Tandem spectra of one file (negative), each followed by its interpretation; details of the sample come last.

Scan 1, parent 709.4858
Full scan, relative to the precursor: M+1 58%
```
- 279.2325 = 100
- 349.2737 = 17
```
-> Likely formula C40H71O8P ([M-H]-, ion C40H70O8P-). Class: Glycerophospholipids. This scan alone may not settle the call. RT 9.2 min. Collision energy 30.
Assigned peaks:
279.2325 C18H31O2-
349.2737 C22H37O3-

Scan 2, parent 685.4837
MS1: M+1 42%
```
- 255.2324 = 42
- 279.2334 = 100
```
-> Likely formula C38H71O8P ([M-H]-, ion C38H70O8P-). Class: Glycerophospholipids. RT 9.1 min. Collision energy 30.
Assigned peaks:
255.2324 C16H31O2-
279.2334 C18H31O2-
Possible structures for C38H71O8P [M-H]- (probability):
CCCCCC=CCC=CCCCCCCCC(=O)OC(COC(=O)CCCCCCCCCCCCCCC)COP(=O)(O)OC: 0.30
CCCCCC=CCC=CCCCCCCCC(=O)OCC(COP(=O)(O)OC)OC(=O)CCCCCCCCCCCCCCC (in silico): 0.04
other: 0.66

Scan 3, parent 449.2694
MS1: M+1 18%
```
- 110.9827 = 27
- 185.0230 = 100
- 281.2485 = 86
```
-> Tentative composition C22H42O7P-. This scan alone may not settle the call. RT 9.4 min. Collision energy 30.

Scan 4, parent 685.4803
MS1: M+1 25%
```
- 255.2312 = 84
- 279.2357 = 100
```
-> Composition C38H70O8P-; not identified further. This scan alone may not settle the call. RT 9.4 min. Collision energy 30.

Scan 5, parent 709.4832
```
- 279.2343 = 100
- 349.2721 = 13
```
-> Composition C40H70O8P-; not identified further. This scan alone may not settle the call. RT 9.4 min. Collision energy 30.

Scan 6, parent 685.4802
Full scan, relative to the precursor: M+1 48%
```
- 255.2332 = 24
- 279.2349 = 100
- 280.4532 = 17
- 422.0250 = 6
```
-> Composition C38H70O8P-; not identified further. This scan alone may not settle the call. RT 9.3 min. Collision energy 30.

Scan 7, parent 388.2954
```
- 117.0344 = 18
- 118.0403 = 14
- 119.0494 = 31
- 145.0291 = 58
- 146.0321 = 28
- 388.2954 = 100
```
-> Tentatively Hexadecyl 3-(4-hydroxyphenyl)prop-2-enoate, CCCCCCCCCCCCCCCCOC(=O)C=Cc1ccc(O)cc1 or a related isomer (C25H40O3, [M-H]-). The selected precursor is its M+1 isotope peak. RT 9.4 min. Collision energy 30.

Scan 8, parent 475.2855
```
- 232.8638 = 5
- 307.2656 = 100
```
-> Tentative composition C24H44O7P-. This scan alone may not settle the call. RT 9.4 min. Collision energy 30.

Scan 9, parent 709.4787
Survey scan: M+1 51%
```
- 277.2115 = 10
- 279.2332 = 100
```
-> Likely formula C40H71O8P ([M-H]-, ion C40H70O8P-). Class: Glycerophospholipids. RT 9.4 min. Collision energy 30.
Assigned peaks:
279.2332 C18H31O2-
Possible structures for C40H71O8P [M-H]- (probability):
CCC=CCC=CCC=CCCCCCCCC(=O)OC(COC(=O)CCCCCCCC=CCCCCCCCC)COP(=O)(O)OC: 0.25
CCC=CCC=CCC=CCCCCCCCCCC(=O)OC(COC(=O)CCCCCCCC=CCCCCCC)COP(=O)(O)OC: 0.07
CCCCC=CCC=CCCCCCCCC(=O)OCC(COP(=O)(O)OCC)OC(=O)CCCCCCCC=CCC=CCCCCC: 0.06
CCCC=CCC=CCCCCCCCC(=O)OCC(COP(=O)(O)OCCC)OC(=O)CCCCCCCC=CCC=CCCCCC: 0.04
other: 0.58

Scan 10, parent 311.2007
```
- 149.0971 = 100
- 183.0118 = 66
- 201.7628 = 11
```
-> Likely formula C21H28O2 ([M-H]-, ion C21H27O2-). Class: Benzene and substituted derivatives. This scan alone may not settle the call. RT 9.3 min. Collision energy 30.
Assigned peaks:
149.0971 C10H13O-

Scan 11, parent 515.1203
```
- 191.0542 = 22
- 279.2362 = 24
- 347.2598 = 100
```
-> Composition C25H23O12-; not identified further. This scan alone may not settle the call. Much of the strong signal is not assigned to this ion. The spectrum may be mixed. RT 9.2 min. Collision energy 30.

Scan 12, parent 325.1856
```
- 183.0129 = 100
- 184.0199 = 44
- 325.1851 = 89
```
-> Composition C18H29O3S-; not identified further. This scan alone may not settle the call. RT 9.3 min. Collision energy 30.

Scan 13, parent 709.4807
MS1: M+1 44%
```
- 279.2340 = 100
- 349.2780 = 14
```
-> Tentative composition C40H70O8P-. This scan alone may not settle the call. RT 9.1 min. Collision energy 30.

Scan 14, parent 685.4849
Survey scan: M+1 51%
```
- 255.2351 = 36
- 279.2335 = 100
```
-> Likely formula C38H71O8P ([M-H]-, ion C38H70O8P-). Class: Glycerophospholipids. RT 9.3 min. Collision energy 30.
Assigned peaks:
279.2335 C18H31O2-
Possible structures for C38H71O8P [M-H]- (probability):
CCCCCC=CCC=CCCCCCCCC(=O)OC(COC(=O)CCCCCCCCCCCCCCC)COP(=O)(O)OC: 0.30
CCCCCC=CCC=CCCCCCCCC(=O)OCC(COP(=O)(O)OC)OC(=O)CCCCCCCCCCCCCCC (in silico): 0.04
other: 0.66

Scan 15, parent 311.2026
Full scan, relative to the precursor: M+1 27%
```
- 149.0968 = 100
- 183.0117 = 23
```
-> Likely formula C21H28O2 ([M-H]-, ion C21H27O2-). Class: Benzene and substituted derivatives. RT 9.3 min. Collision energy 30.
Assigned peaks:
149.0968 C10H13O-
Possible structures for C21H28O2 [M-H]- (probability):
2-[(3,5-diethyl-2-hydroxyphenyl)methyl]-4,6-diethylphenol, CCc1cc(CC)c(O)c(Cc2cc(CC)cc(CC)c2O)c1: 0.10
Cc1cc(Cc2cc(C)c(C(C)C)cc2O)c(O)cc1C(C)C: 0.07
2-tert-butyl-6-[(3-tert-butyl-2-hydroxyphenyl)methyl]phenol, CC(C)(C)c1cccc(Cc2cccc(C(C)(C)C)c2O)c1O: 0.06
4-tert-butyl-2-[(5-tert-butyl-2-hydroxyphenyl)methyl]phenol, CC(C)(C)c1ccc(O)c(Cc2cc(C(C)(C)C)ccc2O)c1: 0.06
other: 0.71

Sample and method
Organism or sample type: Ipomoea batatas
Mass spectrometer: Shimadzu LCMS-9030
Extract: 80% methanol
Method: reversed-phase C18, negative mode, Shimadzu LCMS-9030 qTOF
Material: leaves
Strain: Blesbok
Sample metadata: number: 4
Dataset: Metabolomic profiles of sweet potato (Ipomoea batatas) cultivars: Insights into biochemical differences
